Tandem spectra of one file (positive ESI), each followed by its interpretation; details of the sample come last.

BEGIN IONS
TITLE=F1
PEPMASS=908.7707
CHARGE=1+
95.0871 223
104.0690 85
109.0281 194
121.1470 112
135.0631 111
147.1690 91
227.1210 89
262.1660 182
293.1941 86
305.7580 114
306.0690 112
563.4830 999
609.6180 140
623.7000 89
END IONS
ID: Ion formula C58H102NO6+; adduct and structure open. Observed at 40.3 min.

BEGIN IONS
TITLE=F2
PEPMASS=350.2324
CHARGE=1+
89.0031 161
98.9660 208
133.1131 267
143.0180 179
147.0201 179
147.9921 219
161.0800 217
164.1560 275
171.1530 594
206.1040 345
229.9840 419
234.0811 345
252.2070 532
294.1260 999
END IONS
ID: Tentative composition C20H32NO4+. Some main peaks are unassigned, so the spectrum may be mixed. Observed at 40.3 min.

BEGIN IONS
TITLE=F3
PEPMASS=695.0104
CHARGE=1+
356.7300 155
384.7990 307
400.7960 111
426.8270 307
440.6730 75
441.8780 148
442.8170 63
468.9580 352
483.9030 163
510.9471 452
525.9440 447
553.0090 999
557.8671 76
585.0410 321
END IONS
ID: Reads as inorganic or metal-containing ion. Observed at 40.3 min.

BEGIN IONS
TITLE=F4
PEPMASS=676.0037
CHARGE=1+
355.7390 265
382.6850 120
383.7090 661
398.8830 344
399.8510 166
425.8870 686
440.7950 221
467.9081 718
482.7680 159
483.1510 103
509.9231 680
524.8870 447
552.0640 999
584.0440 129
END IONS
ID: Reads as inorganic or metal-containing ion. Observed at 40.3 min.

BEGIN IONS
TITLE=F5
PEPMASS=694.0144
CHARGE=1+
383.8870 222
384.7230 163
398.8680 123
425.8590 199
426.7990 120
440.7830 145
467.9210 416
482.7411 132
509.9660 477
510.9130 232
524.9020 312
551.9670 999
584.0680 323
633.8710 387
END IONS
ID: Reads as inorganic or metal-containing ion. Observed at 40.3 min.

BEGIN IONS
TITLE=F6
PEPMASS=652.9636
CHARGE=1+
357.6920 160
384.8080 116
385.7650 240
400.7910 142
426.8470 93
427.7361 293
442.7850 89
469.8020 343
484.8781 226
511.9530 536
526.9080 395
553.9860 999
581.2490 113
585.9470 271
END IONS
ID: Reads as inorganic or metal-containing ion. Observed at 40.3 min.

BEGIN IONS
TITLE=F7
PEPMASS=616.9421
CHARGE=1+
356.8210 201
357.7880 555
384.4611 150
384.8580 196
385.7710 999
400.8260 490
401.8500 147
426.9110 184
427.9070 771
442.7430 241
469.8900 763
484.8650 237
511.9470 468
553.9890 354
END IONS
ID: Reads as inorganic or metal-containing ion. Observed at 40.3 min.

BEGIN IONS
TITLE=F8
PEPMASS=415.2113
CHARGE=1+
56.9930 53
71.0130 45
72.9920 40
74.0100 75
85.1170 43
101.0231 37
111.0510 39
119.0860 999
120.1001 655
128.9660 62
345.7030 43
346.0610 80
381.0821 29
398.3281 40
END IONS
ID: Assigned ions: 119.0860 C9H11+, 71.0130 C3H3O2+. Tentative composition C24H31O6+. Observed at 40.3 min.
Possible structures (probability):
Schizandrin, COc1cc2c(c(OC)c1OC)-c1c(cc(OC)c(OC)c1OC)CC(C)(O)C(C)C2 as [M+H-H2O]+: 0.19
Dimethyldibenzylidene sorbitol, Cc1ccc(C2OC3COC(c4ccc(C)c(C)c4)OC3C(C(O)CO)O2)cc1C as [M+H]+: 0.05
other: 0.76

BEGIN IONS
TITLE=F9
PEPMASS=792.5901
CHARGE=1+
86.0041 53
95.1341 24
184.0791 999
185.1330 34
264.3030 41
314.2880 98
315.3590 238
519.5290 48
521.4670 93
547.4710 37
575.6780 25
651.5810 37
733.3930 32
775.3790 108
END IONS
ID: Tentative composition C46H83NO7P+. Some main peaks are unassigned, so the spectrum may be mixed. Observed at 40.3 min.

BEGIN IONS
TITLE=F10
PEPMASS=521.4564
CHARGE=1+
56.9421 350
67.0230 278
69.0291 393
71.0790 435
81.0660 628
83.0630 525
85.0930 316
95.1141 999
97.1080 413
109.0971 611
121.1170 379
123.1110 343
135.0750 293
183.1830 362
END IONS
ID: Ion formula C33H61O4+; adduct and structure open. A better scan would help confirm this. Observed at 40.3 min.

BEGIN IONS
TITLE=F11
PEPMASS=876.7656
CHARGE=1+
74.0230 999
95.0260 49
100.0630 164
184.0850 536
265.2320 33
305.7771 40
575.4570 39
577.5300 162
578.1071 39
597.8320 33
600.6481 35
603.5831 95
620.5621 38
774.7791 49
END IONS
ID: Tentative composition C54H102NO7+. This ion alone may not settle the call. Observed at 40.3 min.

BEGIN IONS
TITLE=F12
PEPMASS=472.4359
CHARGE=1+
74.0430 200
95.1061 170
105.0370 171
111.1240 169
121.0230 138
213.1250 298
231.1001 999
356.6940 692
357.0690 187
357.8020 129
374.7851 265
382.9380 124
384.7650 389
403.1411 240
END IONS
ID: Tentative composition C28H58NO4+. Some main peaks are unassigned, so the spectrum may be mixed. Observed at 40.3 min.

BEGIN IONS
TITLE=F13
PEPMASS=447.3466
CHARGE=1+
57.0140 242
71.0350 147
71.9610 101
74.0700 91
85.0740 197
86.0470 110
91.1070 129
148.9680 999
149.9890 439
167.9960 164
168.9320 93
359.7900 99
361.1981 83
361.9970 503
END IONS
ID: Tentative composition C28H47O4+. Some main peaks are unassigned, so the spectrum may be mixed. Observed at 40.3 min.

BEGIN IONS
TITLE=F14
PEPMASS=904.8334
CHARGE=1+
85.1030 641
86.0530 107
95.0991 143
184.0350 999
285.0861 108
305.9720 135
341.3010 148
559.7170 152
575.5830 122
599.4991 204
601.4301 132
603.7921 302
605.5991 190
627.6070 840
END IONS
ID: Tentative composition C57H110NO6+. Observed at 40.3 min.

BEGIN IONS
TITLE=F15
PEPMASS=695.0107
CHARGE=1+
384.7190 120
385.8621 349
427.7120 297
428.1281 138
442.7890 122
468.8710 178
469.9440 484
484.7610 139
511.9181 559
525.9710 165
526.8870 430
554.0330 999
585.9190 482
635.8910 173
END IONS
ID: Reads as inorganic or metal-containing ion. Observed at 40.3 min.

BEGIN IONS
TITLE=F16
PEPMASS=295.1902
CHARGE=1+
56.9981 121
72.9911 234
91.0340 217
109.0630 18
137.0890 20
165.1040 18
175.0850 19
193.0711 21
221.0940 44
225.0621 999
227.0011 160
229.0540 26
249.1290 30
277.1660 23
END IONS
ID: Reads as siloxane background ion. A better scan would help confirm this. Observed at 40.3 min.

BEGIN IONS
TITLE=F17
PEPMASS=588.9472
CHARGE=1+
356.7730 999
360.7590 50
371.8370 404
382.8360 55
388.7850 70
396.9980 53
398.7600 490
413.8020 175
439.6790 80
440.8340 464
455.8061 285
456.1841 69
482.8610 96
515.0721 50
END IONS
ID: Reads as inorganic or metal-containing ion. Observed at 40.3 min.

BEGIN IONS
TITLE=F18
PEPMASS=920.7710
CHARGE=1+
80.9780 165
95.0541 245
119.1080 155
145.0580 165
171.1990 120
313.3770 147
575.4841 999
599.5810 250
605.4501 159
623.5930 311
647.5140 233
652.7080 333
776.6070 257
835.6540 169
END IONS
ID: Tentative composition C59H102NO6+. Observed at 40.3 min.

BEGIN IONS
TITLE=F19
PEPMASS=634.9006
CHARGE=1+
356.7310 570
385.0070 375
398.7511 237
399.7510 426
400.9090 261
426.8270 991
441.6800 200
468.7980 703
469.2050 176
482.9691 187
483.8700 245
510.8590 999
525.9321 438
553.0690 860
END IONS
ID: Reads as inorganic or metal-containing ion. Observed at 40.3 min.

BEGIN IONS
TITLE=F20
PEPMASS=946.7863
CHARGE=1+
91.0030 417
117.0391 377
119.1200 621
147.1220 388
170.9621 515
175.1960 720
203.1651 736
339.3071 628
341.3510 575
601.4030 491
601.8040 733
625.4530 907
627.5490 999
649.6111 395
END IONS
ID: Ion formula C61H104NO6+; adduct and structure open. Some main peaks are unassigned, so the spectrum may be mixed. Observed at 40.3 min.

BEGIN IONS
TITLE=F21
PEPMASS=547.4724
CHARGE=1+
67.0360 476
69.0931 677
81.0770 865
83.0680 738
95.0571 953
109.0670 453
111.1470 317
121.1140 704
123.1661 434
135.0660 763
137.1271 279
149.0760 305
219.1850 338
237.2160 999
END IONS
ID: Ion formula C35H63O4+; adduct and structure open. A better scan would help confirm this. Observed at 40.3 min.

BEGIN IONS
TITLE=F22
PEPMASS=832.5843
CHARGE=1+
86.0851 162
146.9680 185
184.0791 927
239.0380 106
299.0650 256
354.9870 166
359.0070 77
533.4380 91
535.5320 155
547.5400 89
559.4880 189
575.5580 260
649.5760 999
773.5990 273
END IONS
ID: Tentative composition C48H83NO8P+. A better scan would help confirm this. Observed at 40.3 min.

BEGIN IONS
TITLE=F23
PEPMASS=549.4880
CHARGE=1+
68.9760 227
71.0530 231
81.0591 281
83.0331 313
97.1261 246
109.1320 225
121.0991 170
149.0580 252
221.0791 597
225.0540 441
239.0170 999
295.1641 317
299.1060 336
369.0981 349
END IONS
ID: Tentative composition C35H65O4+. Some main peaks are unassigned, so the spectrum may be mixed. Observed at 40.3 min.

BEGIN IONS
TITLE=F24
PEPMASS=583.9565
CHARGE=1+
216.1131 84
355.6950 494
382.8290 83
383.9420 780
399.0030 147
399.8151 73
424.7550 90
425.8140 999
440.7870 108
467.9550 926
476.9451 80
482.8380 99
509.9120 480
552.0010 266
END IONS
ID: Reads as inorganic or metal-containing ion. Observed at 40.3 min.

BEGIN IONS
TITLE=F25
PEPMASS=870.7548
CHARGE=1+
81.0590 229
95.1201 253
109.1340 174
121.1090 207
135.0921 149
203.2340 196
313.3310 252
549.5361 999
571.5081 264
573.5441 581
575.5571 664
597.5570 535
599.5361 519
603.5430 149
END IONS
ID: Tentative composition C55H100NO6+. Observed at 40.3 min.

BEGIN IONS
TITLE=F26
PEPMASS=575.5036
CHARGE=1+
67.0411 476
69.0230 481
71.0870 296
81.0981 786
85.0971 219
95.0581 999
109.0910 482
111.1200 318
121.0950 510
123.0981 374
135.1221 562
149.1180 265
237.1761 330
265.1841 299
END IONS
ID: Ion formula C37H67O4+; adduct and structure open. A better scan would help confirm this. Observed at 40.3 min.

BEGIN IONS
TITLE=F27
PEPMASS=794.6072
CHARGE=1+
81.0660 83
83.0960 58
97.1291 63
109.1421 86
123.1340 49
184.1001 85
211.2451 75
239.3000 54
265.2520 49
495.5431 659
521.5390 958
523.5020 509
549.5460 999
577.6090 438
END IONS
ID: Tentative composition C46H85NO7P+. A better scan would help confirm this. Observed at 40.3 min.

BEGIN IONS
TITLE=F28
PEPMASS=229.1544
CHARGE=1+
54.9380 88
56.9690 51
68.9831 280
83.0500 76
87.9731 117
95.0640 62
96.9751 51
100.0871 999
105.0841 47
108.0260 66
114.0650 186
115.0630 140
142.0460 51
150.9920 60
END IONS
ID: Tentative composition C11H21N2O3+. A better scan would help confirm this. Observed at 40.3 min.

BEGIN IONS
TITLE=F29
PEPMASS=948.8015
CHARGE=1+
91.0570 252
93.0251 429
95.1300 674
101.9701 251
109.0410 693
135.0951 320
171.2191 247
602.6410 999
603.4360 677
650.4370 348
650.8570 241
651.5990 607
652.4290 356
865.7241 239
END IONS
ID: Tentative composition C61H106NO6+. Some main peaks are unassigned, so the spectrum may be mixed. Observed at 40.3 min.

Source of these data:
Source: Homo sapiens
Acquired on: Orbitrap Eclipse
Preparation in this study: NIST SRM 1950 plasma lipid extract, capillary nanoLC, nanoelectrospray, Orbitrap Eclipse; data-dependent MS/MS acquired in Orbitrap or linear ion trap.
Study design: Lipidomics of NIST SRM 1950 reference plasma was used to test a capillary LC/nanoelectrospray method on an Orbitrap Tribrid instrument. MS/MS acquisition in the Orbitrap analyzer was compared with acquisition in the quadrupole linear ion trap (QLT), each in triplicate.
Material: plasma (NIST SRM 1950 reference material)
Method: MS/MS in quadrupole linear ion trap
Data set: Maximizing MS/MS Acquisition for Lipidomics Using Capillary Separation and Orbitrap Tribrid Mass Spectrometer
